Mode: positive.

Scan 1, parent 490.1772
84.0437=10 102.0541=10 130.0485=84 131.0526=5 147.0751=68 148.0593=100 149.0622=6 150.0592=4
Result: Reads as magnesium adduct ion (MgC17H30N4O11+). (p = 0.56). tR 0.3 min.

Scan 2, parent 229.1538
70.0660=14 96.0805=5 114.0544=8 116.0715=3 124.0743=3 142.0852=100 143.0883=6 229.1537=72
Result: Tentatively Tmap, CC(C(=O)N1CCCC1C(=O)[O-])[N+](C)(C)C (C11H21N2O3, [M]+). (p = 0.68). tR 0.3 min.
Peaks: 229.1537: precursor | 142.0852: C7H12NO2+ loss of C4H9NO | 114.0544: C5H8NO2+ | 96.0805: C6H10N+
Chance of each structure: 0.68 Tmap, CC(C(=O)N1CCCC1C(=O)[O-])[N+](C)(C)C as [M]+ | 0.03 C[N+](C)(C)CCC(=O)N1CCCC1C(=O)O as [M]+ (in silico) | 0.29 other

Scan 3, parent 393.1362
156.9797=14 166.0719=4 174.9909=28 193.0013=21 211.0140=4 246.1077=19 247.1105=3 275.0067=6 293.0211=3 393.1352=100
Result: Ion formula C14H26NaO11+; adduct and structure open. A better scan would help confirm this. tR 0.4 min.

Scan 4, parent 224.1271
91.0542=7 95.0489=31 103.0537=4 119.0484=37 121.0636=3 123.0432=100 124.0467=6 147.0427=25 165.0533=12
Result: Likely tyrosine betaine, C[N+](C)(C)C(Cc1ccc(O)cc1)C(=O)O (C12H18NO3, [M]+). (p = 0.72). tR 0.4 min.
Peaks: 165.0533: C9H9O3+ (*C(Cc1ccc(O)cc1)C(=O)O) | 147.0427: C9H7O2+ loss of C3H11NO | 123.0432: C7H7O2+ | 119.0484: C8H7O+ | 95.0489: C6H7O+ (*c1ccc(O)cc1) | 91.0542: C7H7+ benzyl/tropylium
Chance of each structure for C12H18NO3 [M]+: 0.72 tyrosine betaine, C[N+](C)(C)C(Cc1ccc(O)cc1)C(=O)O | 0.28 other

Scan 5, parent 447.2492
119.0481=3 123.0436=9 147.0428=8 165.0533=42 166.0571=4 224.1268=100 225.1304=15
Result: The ion at 224.1268 would be the monomer if this is a proton-bound dimer. Candidate ion formulas, none certain: C24H35N2O6+, score 0.17. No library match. tR 0.4 min.

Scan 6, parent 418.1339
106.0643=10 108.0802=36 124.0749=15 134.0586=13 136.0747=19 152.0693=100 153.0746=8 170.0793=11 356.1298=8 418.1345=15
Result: [M+H]+ of C17H23NO11; probably Cc1ncc(COC2OC(COC(=O)CC(=O)O)C(O)C(O)C2O)c(CO)c1O or a near isomer. (p = 0.74). tR 0.4 min.
Peaks: 418.1345: precursor | 170.0793: C8H12NO3+ | 152.0693: C8H10NO2+ | 136.0747: C8H10NO+ | 134.0586: C8H8NO+ | 124.0749: C7H10NO+ | 108.0802: C7H10N+ | 106.0643: C7H8N+
Chance of each structure for C17H23NO11 [M+H]+: 0.74 Cc1ncc(COC2OC(COC(=O)CC(=O)O)C(O)C(O)C2O)c(CO)c1O | 0.26 other

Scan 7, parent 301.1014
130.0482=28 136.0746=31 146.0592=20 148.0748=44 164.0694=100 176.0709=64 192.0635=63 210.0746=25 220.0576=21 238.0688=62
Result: C12H17N2O7+; most likely C12H16N2O7 as [M+H]+. No structure assigned. (p = 0.70). tR 0.4 min.
Peaks: 238.0688: C11H12NO5+ loss of CH5NO2 | 220.0576: C11H10NO4+ loss of CH7NO3 | 210.0746: C10H12NO4+ loss of C2H5NO3 | 192.0635: C10H10NO3+ | 176.0709: C10H10NO2+ | 164.0694: C9H10NO2+ | 148.0748: C9H10NO+ | 146.0592: C9H8NO+ | 136.0746: C8H10NO+ | 130.0482: C5H8NO3+

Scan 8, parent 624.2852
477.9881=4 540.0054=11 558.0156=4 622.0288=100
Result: Ion formula C27H46NO15+; adduct and structure open. Another ion of the same compound would help confirm this. Some main peaks are unassigned, so the spectrum may be mixed. tR 0.8 min.

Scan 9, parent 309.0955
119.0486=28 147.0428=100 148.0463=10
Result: Tentatively O=C(C=Cc1ccc(O)cc1)OC1C(O)OC(CO)C(O)C1O or a related isomer (C15H18O8, [M+H-H2O]+). Class: Cinnamic acids and derivatives. (p = 0.51). tR 1.2 min.
Peaks: 147.0428: C9H7O2+ | 119.0486: C8H7O+

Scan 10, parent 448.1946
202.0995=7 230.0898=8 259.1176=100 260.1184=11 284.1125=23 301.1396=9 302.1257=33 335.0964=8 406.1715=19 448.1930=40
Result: Tentatively NC1=NC2NCC(CNc3ccc(C(=O)NC(CCC(=O)O)C(=O)O)cc3)NC2C(=O)N1 (C19H25N7O6, [M+H]+). Class: Carboxylic acids and derivatives. (p = 0.58). tR 1.9 min.
Peaks: 448.1930: precursor | 406.1715: C18H24N5O6+ loss of CH2N2 | 335.0964: C14H15N4O6+
Chance of each structure for C19H25N7O6 [M+H]+: 0.58 NC1=NC2NCC(CNc3ccc(C(=O)NC(CCC(=O)O)C(=O)O)cc3)NC2C(=O)N1 | 0.42 other

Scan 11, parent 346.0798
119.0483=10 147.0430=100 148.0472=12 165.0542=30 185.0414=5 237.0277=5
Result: No formula scored well. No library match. tR 2.0 min.

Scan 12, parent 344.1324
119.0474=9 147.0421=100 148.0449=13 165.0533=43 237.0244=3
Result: Tentatively Coumaroyl Hexoside, O=C(C=Cc1ccc(O)cc1)OC1OC(CO)C(O)C(O)C1O or a related isomer (C15H18O8, [M+NH4]+). Class: Cinnamic acids and derivatives. (p = 0.56). tR 2.0 min.
Peaks: 165.0533: C9H9O3+ | 147.0421: C9H7O2+ | 119.0474: C8H7O+
Chance of each structure for C15H18O8 [M+NH4]+: 0.56 Coumaroyl Hexoside, O=C(C=Cc1ccc(O)cc1)OC1OC(CO)C(O)C(O)C1O | 0.05 O=C(C=Cc1ccccc1O)OC1OC(CO)C(O)C(O)C1O | 0.04 O=C(C=Cc1ccc(O)cc1)OCC1OC(O)C(O)C(O)C1O | 0.04 O=C(O)C=Cc1ccc(OC2OC(CO)C(O)C(O)C2O)cc1 | 0.31 other

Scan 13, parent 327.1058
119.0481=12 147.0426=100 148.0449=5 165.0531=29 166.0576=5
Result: [M+H]+ of C15H18O8; probably Coumaroyl Hexoside, O=C(C=Cc1ccc(O)cc1)OC1OC(CO)C(O)C(O)C1O or a near isomer. Class: Cinnamic acids and derivatives. (p = 0.80). tR 2.0 min.
Peaks: 165.0531: C9H9O3+ | 147.0426: C9H7O2+ | 119.0481: C8H7O+
Chance of each structure for C15H18O8 [M+H]+: 0.33 Coumaroyl Hexoside, O=C(C=Cc1ccc(O)cc1)OC1OC(CO)C(O)C(O)C1O | 0.07 O=C(O)C=Cc1ccc(OC2OC(CO)C(O)C(O)C2O)cc1 | 0.04 O=C(C=Cc1ccccc1O)OC1OC(CO)C(O)C(O)C1O | 0.03 O=C(C=Cc1ccc(O)cc1)OCC1OC(O)C(O)C(O)C1O | 0.03 O=c1ccc2c(o1)CC(OC1OC(CO)C(O)C(O)C1O)C=C2 | 0.50 other

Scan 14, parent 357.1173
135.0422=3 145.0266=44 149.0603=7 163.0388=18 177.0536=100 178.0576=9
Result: Tentatively Feruloyl Hexoside, COc1cc(C=CC(=O)OC2OC(CO)C(O)C(O)C2O)ccc1O or a related isomer (C16H20O9, [M+H]+). Class: Cinnamic acids and derivatives. (p = 0.61). tR 2.3 min.
Peaks: 177.0536: C10H9O3+ | 163.0388: C9H7O3+ | 145.0266: C9H5O2+
Chance of each structure for C16H20O9 [M+H]+: 0.11 Feruloyl Hexoside, COc1cc(C=CC(=O)OC2OC(CO)C(O)C(O)C2O)ccc1O | 0.03 COc1cc(C=CC(=O)OC(C(O)CO)C(O)C(O)C=O)ccc1O | 0.86 other

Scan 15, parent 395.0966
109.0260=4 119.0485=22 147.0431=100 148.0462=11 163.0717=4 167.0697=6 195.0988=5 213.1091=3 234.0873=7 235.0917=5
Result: Ion formula probably C18H19O10+. (p = 0.85). tR 2.8 min.
Peaks: 167.0697: C9H11O3+ | 147.0431: C9H7O2+ | 119.0485: C8H7O+

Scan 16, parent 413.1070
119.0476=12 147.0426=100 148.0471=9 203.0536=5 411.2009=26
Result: Ion formula probably C18H21O11+. Another ion of the same compound would help confirm this. (p = 0.76). tR 2.8 min.
Peaks: 203.0536: C8H11O6+ | 147.0426: C9H7O2+ | 119.0476: C8H7O+

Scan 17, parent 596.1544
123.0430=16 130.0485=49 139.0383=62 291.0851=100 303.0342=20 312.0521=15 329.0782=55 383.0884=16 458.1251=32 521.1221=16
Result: Ion formula probably C25H30N3O12S+. (p = 0.67). tR 3.0 min.
Peaks: 521.1221: C23H25N2O10S+ loss of C2H5NO2 | 329.0782: C13H17N2O6S+ | 139.0383: C7H7O3+ | 130.0485: C5H8NO3+ | 123.0430: C7H7O2+

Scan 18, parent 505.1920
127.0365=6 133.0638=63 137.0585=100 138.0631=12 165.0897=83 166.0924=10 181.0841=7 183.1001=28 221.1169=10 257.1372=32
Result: Ion formula probably C22H33O13+. (p = 0.86). tR 3.4 min.
Peaks: 257.1372: C13H21O5+ | 221.1169: C13H17O3+ | 183.1001: C10H15O3+ | 181.0841: C10H13O3+ | 165.0897: C10H13O2+ | 137.0585: C8H9O2+ | 133.0638: C9H9O+

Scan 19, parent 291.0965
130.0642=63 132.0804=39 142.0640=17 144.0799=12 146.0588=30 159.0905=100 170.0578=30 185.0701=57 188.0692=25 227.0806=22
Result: Tentatively Malonyltryptophan, O=C(O)CC(=O)NC(Cc1c[nH]c2ccccc12)C(=O)O (C14H14N2O5, [M+H]+). (p = 0.66). tR 3.6 min.
Peaks: 227.0806: C13H11N2O2+ loss of CH2O2 + H2O | 188.0692: C11H10NO2+ | 185.0701: C11H9N2O+ | 170.0578: C11H8NO+ | 159.0905: C10H11N2+ | 146.0588: C9H8NO+ | 144.0799: C10H10N+ | 142.0640: C10H8N+ | 132.0804: C9H10N+ | 130.0642: C9H8N+
Chance of each structure for C14H14N2O5 [M+H]+: 0.66 Malonyltryptophan, O=C(O)CC(=O)NC(Cc1c[nH]c2ccccc12)C(=O)O | 0.34 other

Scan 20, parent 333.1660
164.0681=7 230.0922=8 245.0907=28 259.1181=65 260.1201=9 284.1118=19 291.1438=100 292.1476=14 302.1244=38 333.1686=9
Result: C15H21N6O3+; most likely C15H20N6O3 as [M+H]+. No structure assigned. (p = 0.71). tR 3.6 min.
Peaks: 333.1686: precursor | 302.1244: C14H16N5O3+ loss of CH5N | 291.1438: C14H19N4O3+ loss of CH2N2 | 284.1118: C14H14N5O2+ loss of CH7NO | 259.1181: C13H15N4O2+ loss of C2H6N2O | 245.0907: C13H13N2O3+ loss of C2H8N4

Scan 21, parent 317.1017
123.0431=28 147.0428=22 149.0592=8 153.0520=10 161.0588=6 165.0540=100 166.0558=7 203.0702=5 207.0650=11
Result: C17H17O6+; most likely C17H16O6 as [M+H]+. No structure assigned. (p = 0.85). tR 3.7 min.
Peaks: 207.0650: C11H11O4+ | 203.0702: C12H11O3+ | 165.0540: C9H9O3+ | 161.0588: C10H9O2+ | 149.0592: C9H9O2+ | 147.0428: C9H7O2+ | 123.0431: C7H7O2+

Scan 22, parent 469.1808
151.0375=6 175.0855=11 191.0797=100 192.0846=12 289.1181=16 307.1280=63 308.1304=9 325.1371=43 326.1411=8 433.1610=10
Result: Ion formula probably C21H29N2O10+. (p = 0.85). tR 3.8 min.
Peaks: 433.1610: C21H25N2O8+ loss of 2 H2O | 325.1371: C15H21N2O6+ | 307.1280: C15H19N2O5+ | 289.1181: C15H17N2O4+ | 191.0797: C10H11N2O2+ | 175.0855: C10H11N2O+ | 151.0375: C8H7O3+

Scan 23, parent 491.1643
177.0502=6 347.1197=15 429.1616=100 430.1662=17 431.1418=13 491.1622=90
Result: Ion formula probably C21H28N2NaO10+. Another ion of the same compound would help confirm this. (p = 0.82). tR 3.8 min.
Peaks: 491.1622: precursor | 429.1616: C20H26N2NaO7+ loss of CH2O3

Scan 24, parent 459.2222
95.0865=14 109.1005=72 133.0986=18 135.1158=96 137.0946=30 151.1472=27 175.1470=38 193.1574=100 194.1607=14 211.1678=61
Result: Tentatively CC1=CC(=O)CC(C)(C)C1CCC(C)OC1OC(COC(=O)CC(=O)O)C(O)C(O)C1O or a related isomer (C22H34O10, [M+H]+). Class: Fatty Acyls. (p = 0.68). tR 4.3 min.
Peaks: 211.1678: C13H23O2+ | 193.1574: C13H21O+ | 175.1470: C13H19+ | 151.1472: C11H19+ | 137.0946: C9H13O+ | 135.1158: C10H15+ | 109.1005: C8H13+
Chance of each structure for C22H34O10 [M+H]+: 0.68 CC1=CC(=O)CC(C)(C)C1CCC(C)OC1OC(COC(=O)CC(=O)O)C(O)C(O)C1O | 0.32 other

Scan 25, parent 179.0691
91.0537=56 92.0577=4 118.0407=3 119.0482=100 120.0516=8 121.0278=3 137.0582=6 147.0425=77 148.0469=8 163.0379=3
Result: Tentatively Methyl 4-hydroxycinnamate, COC(=O)C=Cc1ccc(O)cc1 (C10H10O3, [M+H]+). (p = 0.68). tR 4.5 min.
Peaks: 147.0425: C9H7O2+ loss of CH4O | 137.0582: C8H9O2+ loss of C2H2O | 119.0482: C8H7O+ loss of C2H4O2 | 91.0537: C7H7+ loss of C3H4O3
Chance of each structure for C10H10O3 [M+H]+: 0.68 Methyl 4-hydroxycinnamate, COC(=O)C=Cc1ccc(O)cc1 | 0.32 other

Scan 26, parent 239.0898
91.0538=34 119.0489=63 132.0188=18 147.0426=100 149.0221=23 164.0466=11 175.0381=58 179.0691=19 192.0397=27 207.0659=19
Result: Tentatively Methyl sinapate, COC(=O)C=Cc1cc(OC)c(O)c(OC)c1 (C12H14O5, [M+H]+). Class: Cinnamic acids and derivatives. (p = 0.57). tR 4.7 min.
Peaks: 192.0397: C10H8O4+• | 179.0691: C10H11O3+ loss of C2H4O2 | 175.0381: C10H7O3+ loss of C2H8O2 | 164.0466: C9H8O3+• | 149.0221: C8H5O3+ loss of C4H10O2 | 147.0426: C9H7O2+ loss of C3H8O3 | 119.0489: C8H7O+ | 91.0538: C7H7+
Chance of each structure for C12H14O5 [M+H]+: 0.57 Methyl sinapate, COC(=O)C=Cc1cc(OC)c(O)c(OC)c1 | 0.10 methyl 5-hydroxy-4-methoxy-2-(1-methoxyethenyl)benzoate, C=C(OC)c1cc(OC)c(O)cc1C(=O)OC | 0.33 other

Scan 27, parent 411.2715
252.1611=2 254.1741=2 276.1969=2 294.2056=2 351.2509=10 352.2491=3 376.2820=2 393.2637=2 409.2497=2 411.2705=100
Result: Ion formula C21H40NaO6+; adduct and structure open. A better scan would help confirm this. tR 4.9 min.

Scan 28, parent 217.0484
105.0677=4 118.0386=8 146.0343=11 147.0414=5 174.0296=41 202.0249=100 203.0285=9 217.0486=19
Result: [M+H]+ of C12H8O4; probably Bergapten, COc1c2ccoc2cc2oc(=O)ccc12 or a near isomer. Class: Coumarins and derivatives. (p = 0.74). tR 5.2 min.
Peaks: 217.0486: precursor | 202.0249: C11H6O4+• | 174.0296: C10H6O3+• | 146.0343: C9H6O2+•
Chance of each structure for C12H8O4 [M+H]+: 0.29 Bergapten, COc1c2ccoc2cc2oc(=O)ccc12 | 0.06 methoxsalen, COc1c2occc2cc2ccc(=O)oc12 | 0.06 4-methoxyfuro[2,3-f]chromen-7-one, COc1cc2oc(=O)ccc2c2occc12 | 0.59 other

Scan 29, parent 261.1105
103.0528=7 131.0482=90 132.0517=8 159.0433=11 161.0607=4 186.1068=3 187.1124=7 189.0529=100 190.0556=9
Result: Tentatively Isomeranzin, COc1ccc2ccc(=O)oc2c1CC(=O)C(C)C or a related isomer (C15H16O4, [M+H]+). Class: Coumarins and derivatives. (p = 0.56). tR 5.3 min.
Peaks: 189.0529: C11H9O3+ loss of C4H8O | 159.0433: C10H7O2+ | 131.0482: C9H7O+ | 103.0528: C8H7+
Chance of each structure: 0.13 Meranzin, COc1ccc2ccc(=O)oc2c1CC(O)C(C)(C)O as [M+H-H2O]+ | 0.09 Isomeranzin, COc1ccc2ccc(=O)oc2c1CC(=O)C(C)C as [M+H]+ | 0.08 Meranzin, COc1ccc2ccc(=O)oc2c1CC1OC1(C)C as [M+H]+ | 0.70 other

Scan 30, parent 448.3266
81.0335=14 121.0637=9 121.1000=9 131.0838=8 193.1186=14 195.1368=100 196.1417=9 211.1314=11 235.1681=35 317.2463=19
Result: C23H46NO7+; most likely C23H42O7 as [M+NH4]+. No structure assigned. Another ion of the same compound would help confirm this. (p = 0.88). tR 5.3 min.
Peaks: 317.2463: C21H33O2+ | 235.1681: C15H23O2+ | 211.1314: C12H19O3+ | 195.1368: C12H19O2+ | 131.0838: C10H11+ | 121.1000: C9H13+ | 121.0637: C8H9O+ | 81.0335: C5H5O+

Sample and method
Source given for the study: food metagenome
Acquired on: maXis
Preparation in this study: Standard ethanol extraction of food; C18 reversed-phase UHPLC, Bruker maXis Impact QTOF, positive polarity LC-MS/MS.
This injection: extract: ethanol; method: C18 UHPLC, positive mode, maXis Impact; material: Avocado_raw
Title: GFOP - Food - plate26 fruit/veg mixed
Accession: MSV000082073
